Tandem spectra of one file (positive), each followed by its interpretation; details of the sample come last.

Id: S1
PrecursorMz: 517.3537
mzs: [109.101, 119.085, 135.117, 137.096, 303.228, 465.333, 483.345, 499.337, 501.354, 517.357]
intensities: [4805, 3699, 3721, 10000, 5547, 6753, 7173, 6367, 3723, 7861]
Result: Tentative composition C31H49O6+. RT = 8.1 min

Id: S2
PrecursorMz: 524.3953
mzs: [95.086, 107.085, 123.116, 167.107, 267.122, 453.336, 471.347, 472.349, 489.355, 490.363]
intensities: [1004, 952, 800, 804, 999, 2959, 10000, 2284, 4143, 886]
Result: Likely formula C30H50O6 ([M+NH4]+, ion C30H54NO6+). This scan alone may not settle the call. Estimated probability 0.81. RT = 8.1 min.
Annotated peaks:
95.086: C7H11+
107.085: C8H11+
167.107: C10H15O2+
267.122: C14H19O5+
453.336: C30H45O3+ (H9NO3 lost)
471.347: C30H47O4+ (2 H2O + NH3 lost)

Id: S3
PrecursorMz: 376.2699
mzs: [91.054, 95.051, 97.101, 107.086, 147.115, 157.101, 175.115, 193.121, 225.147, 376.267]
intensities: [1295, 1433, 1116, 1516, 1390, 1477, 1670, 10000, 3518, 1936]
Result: Small ions: 107.086 C8H11+, 97.101 C7H13+, 91.054 C7H7+. RT = 8.2 min

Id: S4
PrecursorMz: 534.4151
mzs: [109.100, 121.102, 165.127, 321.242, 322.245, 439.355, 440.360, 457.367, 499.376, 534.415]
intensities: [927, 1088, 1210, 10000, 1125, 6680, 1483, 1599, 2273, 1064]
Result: Likely formula C32H52O5 ([M+NH4]+, ion C32H56NO5+). This scan alone may not settle the call. Estimated probability 0.83. RT = 8.2 min.
Annotated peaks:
165.127: C11H17O+
321.242: C20H33O3+
457.367: C30H49O3+ (C2H7NO2 lost)
534.415: precursor

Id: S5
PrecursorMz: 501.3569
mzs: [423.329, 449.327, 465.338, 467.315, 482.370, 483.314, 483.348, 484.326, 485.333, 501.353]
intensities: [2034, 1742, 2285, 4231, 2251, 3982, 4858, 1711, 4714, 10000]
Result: Losses from the precursor: H2O to 483.348, 2 H2O to 465.338. RT = 8.2 min

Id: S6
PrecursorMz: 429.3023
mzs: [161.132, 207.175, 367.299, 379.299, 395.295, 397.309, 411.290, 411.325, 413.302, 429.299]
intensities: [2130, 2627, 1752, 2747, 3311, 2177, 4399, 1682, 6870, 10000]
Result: Tentative composition C27H41O4+. Possibly formed in the source. RT = 8.2 min

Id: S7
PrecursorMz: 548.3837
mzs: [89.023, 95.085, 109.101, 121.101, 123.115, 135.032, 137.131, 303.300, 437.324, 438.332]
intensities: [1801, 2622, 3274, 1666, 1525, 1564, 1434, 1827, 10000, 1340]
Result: Small ions: 89.023 C3H5O3+. RT = 8.2 min

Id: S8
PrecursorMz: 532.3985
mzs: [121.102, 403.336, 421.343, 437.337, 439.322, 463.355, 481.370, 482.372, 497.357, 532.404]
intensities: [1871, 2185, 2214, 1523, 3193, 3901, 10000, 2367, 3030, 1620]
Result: Tentative composition C32H54NO5+. This scan alone may not settle the call. RT = 8.3 min

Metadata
Source given for the study: eudicotyledons
Mass spectrometer: Maxis II q-TOF
Preparation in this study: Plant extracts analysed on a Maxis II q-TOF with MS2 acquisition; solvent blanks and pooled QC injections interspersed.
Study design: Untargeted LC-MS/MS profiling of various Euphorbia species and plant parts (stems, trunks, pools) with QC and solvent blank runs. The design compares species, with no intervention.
Data set: Various plant parts
